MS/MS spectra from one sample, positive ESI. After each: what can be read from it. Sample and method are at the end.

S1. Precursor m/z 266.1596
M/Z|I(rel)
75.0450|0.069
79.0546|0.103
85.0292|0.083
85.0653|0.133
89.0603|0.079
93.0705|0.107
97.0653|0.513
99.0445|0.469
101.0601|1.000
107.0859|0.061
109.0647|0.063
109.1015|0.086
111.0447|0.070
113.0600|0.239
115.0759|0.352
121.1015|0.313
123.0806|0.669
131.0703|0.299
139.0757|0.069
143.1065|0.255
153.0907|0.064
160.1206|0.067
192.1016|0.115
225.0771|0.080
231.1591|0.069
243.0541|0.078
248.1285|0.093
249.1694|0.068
Ion formula probably C11H24NO6+. RT = 277 s.
Peak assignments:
- 75.0450 C3H7O2+
- 79.0546 C6H7+
- 85.0292 C4H5O2+
- 85.0653 C5H9O+
- 89.0603 C4H9O2+
- 93.0705 C7H9+
- 97.0653 C6H9O+
- 99.0445 C5H7O2+
- 101.0601 C5H9O2+
- 107.0859 C8H11+
- 109.0647 C7H9O+
- 109.1015 C8H13+
- 111.0447 C6H7O2+
- 113.0600 C6H9O2+
- 115.0759 C6H11O2+
- 131.0703 C6H11O3+
- 143.1065 C8H15O2+
- 153.0907 C9H13O2+
Chance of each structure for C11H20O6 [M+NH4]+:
- ascr#9, CC(CCC(=O)O)OC1OC(C)C(O)CC1O: 0.13
- other: 0.87

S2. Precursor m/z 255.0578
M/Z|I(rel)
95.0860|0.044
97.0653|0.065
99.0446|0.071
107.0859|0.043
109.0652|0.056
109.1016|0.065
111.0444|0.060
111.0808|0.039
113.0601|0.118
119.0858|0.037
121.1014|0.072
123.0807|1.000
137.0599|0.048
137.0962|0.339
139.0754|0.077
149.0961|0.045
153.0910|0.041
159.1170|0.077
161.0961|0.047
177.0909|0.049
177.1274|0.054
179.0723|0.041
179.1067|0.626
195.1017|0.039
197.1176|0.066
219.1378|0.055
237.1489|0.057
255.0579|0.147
Fragments with one fitting formula: 99.0446 C5H7O2+. No confident formula. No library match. RT = 311 s

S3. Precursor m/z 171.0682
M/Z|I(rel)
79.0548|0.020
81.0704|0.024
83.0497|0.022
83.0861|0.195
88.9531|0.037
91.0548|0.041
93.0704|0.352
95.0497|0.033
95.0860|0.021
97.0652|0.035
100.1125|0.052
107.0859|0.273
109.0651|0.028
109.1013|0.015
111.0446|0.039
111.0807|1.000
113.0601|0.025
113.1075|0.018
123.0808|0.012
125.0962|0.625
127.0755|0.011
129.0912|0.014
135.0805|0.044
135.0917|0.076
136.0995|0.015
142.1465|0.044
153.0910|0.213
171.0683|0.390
Fragments with one fitting formula: 135.0917 C8H11N2+, 107.0859 C8H11+, 93.0704 C7H9+, 83.0861 C6H11+. No confident formula. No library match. RT = 272 s

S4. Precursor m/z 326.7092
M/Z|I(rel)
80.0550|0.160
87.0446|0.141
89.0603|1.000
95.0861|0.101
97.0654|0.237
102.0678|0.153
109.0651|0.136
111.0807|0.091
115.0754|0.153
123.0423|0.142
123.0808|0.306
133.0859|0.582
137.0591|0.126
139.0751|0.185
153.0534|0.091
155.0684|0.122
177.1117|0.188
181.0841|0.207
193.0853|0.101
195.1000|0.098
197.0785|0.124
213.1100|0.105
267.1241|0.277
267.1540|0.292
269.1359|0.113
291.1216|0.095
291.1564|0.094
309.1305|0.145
Fragments with one fitting formula: 111.0807 C7H11O+, 109.0651 C7H9O+, 97.0654 C6H9O+, 95.0861 C7H11+, 89.0603 C4H9O2+, 87.0446 C4H7O2+. Possible markers: 89.0603 (polyethylene glycol unit). No confident formula. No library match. RT = 283 s

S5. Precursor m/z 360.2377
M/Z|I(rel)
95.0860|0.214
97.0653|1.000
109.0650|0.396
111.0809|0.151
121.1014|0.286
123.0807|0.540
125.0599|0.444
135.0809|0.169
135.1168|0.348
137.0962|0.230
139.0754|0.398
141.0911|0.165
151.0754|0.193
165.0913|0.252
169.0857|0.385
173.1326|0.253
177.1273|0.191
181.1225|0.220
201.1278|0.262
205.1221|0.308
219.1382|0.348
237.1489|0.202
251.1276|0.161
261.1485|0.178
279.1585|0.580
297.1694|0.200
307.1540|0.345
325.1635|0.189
Ion formula probably C18H34NO6+. RT = 309 s.
Peak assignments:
- 95.0860 C7H11+
- 97.0653 C6H9O+
- 109.0650 C7H9O+
- 111.0809 C7H11O+
- 125.0599 C7H9O2+
- 135.0809 C9H11O+
- 135.1168 C10H15+
- 141.0911 C8H13O2+
- 151.0754 C9H11O2+
- 165.0913 C10H13O2+
- 169.0857 C9H13O3+
- 173.1326 C13H17+
- 177.1273 C12H17O+
- 181.1225 C11H17O2+
- 261.1485 C16H21O3+ (C2H13NO3 lost)
- 279.1585 C16H23O4+ (C2H11NO2 lost)
- 297.1694 C16H25O5+ (C2H9NO lost)

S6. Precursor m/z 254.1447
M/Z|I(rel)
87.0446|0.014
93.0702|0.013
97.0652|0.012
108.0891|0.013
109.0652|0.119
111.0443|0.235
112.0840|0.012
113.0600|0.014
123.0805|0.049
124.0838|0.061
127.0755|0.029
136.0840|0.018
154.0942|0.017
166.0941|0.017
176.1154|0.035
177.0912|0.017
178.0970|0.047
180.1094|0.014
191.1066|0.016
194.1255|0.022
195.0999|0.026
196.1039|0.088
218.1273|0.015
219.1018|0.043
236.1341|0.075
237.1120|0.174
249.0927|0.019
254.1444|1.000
Precursor loses H2O to 236.1341. No confident formula. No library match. RT = 313 s

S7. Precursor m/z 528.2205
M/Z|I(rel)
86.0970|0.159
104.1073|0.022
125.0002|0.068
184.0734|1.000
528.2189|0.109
Ion formula probably C21H39NO12P+. RT = 288 s.
Peak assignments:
- 86.0970 C5H12N+
- 125.0002 C2H6O4P+
- 184.0734 C5H15NO4P+
- 528.2189 C21H39NO12P+ precursor

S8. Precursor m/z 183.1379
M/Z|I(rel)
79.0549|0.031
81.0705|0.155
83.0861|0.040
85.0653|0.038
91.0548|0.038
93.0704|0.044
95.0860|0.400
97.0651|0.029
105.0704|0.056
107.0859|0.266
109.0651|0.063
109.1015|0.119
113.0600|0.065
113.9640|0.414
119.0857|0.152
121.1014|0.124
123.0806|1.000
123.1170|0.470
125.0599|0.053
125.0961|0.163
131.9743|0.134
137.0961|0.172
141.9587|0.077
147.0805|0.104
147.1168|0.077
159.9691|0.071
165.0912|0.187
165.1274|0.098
Likely formula C11H18O2 ([M+H]+, ion C11H19O2+). RT = 306 s.
Peak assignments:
- 81.0705 C6H9+
- 93.0704 C7H9+ (C4H10O2 lost)
- 95.0860 C7H11+ (C4H8O2 lost)
- 105.0704 C8H9+ (C3H10O2 lost)
- 107.0859 C8H11+ (C3H8O2 lost)
- 109.0651 C7H9O+ (C4H10O lost)
- 109.1015 C8H13+ (C3H6O2 lost)
- 113.0600 C6H9O2+ (C5H10 lost)
- 119.0857 C9H11+ (C2H8O2 lost)
- 123.1170 C9H15+ (C2H4O2 lost)
- 125.0599 C7H9O2+ (C4H10 lost)
- 125.0961 C8H13O+ (C3H6O lost)
- 147.1168 C11H15+ (2 H2O lost)
- 165.1274 C11H17O+ (H2O lost)

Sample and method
Acquired on: Q Exactive
Study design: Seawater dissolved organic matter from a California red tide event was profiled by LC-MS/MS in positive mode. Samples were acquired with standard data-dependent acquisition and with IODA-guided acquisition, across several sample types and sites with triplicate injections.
Method: IODA acquisition, positive mode
Run type: blank
Title: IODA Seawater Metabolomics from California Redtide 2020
